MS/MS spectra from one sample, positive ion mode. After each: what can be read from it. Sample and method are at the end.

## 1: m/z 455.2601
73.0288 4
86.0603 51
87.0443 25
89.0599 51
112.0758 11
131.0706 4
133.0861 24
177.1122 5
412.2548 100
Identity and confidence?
Precursor loses HNCO to 412.2548. Small ions: 133.0861 C6H13O3+, 112.0758 C6H10NO+, 89.0599 C4H9O2+, 87.0443 C4H7O2+, 86.0603 C4H8NO+. Tentative formulas, best first: C19H39N2O10+, score 0.42. RT 2.3 min.

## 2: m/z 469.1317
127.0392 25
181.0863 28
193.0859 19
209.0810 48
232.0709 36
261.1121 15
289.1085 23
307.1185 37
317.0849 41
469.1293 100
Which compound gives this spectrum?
Tentatively Gaultherin, COC(=O)c1ccccc1OC1OC(COC2OCC(O)C(O)C2O)C(O)C(O)C1O or a related isomer (C19H26O12, [M+Na]+). RT 2.3 min.
Assigned peaks: 469.1293: precursor | 317.0849: C11H18NaO9+ | 307.1185: C16H19O6+ | 261.1121: C15H17O4+ | 232.0709: C11H13NaO4+• | 209.0810: C11H13O4+ | 193.0859: C11H13O3+ | 181.0863: C10H13O3+ | 127.0392: C6H7O3+

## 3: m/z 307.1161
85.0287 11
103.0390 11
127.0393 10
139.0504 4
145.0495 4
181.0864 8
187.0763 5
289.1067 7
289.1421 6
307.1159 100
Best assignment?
Precursor loses H2O to 289.1067. Small ions: 145.0495 C6H9O4+, 139.0504 C6H7N2O2+, 127.0393 C6H7O3+, 103.0390 C4H7O3+, 85.0287 C4H5O2+. RT 2.3 min.

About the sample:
Organism: Homo sapiens
MS platform: Q Exactive
Preparation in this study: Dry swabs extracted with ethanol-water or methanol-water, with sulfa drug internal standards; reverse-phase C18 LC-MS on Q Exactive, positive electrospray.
Sample: material: skin swab; method: C18 reverse phase, positive ESI, Q Exactive; time: day 2; treatment: bacteriophage therapy with antibiotics; extract: ethanol-water (1:1); clinical group: Staphylococcus aureus device infection
Data set: Bacteriophage
MassIVE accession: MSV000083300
